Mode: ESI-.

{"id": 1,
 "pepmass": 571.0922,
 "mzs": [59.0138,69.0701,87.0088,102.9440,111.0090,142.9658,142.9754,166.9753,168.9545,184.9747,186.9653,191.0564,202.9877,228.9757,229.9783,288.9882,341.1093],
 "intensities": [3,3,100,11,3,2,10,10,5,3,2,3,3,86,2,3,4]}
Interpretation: Reads as inorganic or metal-containing ion. Estimated probability 0.80. Energy setting: 27.5.

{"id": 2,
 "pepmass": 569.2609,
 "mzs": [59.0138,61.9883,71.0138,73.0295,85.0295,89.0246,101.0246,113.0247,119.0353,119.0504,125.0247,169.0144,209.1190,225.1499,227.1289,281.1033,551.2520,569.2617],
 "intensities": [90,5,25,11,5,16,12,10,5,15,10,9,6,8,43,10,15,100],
 "annotation": ["C2H3O2-","","C3H3O2-","C3H5O2-","C4H5O2-","C3H5O3-","C4H5O3-","C5H5O3-","C4H7O4-","C8H7O-","C6H5O3-","C7H5O5-","C12H17O3-","C13H21O3-","C12H19O4-","C14H17O6-","C28H39O11- loss of H2O","C28H41O12- precursor"]}
Interpretation: C28H41O12-; most likely C28H42O12 as [M-H]-. No structure assigned. Estimated probability 0.80. Energy setting: 27.5.

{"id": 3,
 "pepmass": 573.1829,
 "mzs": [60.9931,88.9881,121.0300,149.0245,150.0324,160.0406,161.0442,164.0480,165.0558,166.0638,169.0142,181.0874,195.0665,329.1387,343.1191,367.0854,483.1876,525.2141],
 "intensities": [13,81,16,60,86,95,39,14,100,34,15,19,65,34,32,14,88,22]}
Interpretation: No confident match or formula. Energy setting: 27.5.

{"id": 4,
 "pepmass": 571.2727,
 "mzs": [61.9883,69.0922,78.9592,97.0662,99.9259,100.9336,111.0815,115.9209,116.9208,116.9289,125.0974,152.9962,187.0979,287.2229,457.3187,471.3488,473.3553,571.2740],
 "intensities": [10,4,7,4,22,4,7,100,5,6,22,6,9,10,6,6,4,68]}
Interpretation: By mass alone: 125.0974 C8H13O-, 111.0815 C7H11O-. Energy setting: 27.5.

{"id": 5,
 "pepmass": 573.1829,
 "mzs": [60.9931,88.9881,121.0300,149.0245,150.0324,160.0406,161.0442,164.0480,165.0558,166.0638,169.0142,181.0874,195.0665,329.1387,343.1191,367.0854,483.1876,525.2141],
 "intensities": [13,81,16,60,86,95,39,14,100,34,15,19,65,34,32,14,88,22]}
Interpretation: Unknown. Energy setting: 27.5.

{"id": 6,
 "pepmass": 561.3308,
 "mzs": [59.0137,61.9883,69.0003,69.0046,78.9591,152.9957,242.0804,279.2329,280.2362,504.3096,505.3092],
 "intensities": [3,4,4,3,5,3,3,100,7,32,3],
 "annotation": ["","","","","O3P-","","","C18H31O2-","","C25H47NO7P- loss of C2H3NO",""]}
Interpretation: Best ion formula, uncertain: C27H50N2O8P-. Estimated probability 0.50. Energy setting: 27.5.
Structure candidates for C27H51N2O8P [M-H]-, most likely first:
- CCCCCC=CCC=CCCCCCCCC(=O)OCC(COP(=O)(O)OCCN(C)C)OC(=O)NC (in silico), p=0.13
- none of these, p=0.87

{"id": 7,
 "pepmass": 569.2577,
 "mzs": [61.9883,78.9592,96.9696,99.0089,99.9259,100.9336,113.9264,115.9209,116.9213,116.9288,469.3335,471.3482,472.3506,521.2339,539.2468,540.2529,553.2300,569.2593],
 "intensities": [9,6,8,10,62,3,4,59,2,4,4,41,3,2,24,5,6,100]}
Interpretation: Losses from the precursor: CH2O to 539.2468. By mass alone: 99.0089 C4H3O3-. Energy setting: 27.5.

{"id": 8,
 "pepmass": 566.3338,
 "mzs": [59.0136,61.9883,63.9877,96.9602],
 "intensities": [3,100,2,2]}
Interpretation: Formula candidates: C30H48NO9- (score 0.77, explains 52%). Energy setting: 27.5.

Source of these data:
Species named by the depositors: Callistemon rigidus
Acquired on: Q Exactive
Dataset: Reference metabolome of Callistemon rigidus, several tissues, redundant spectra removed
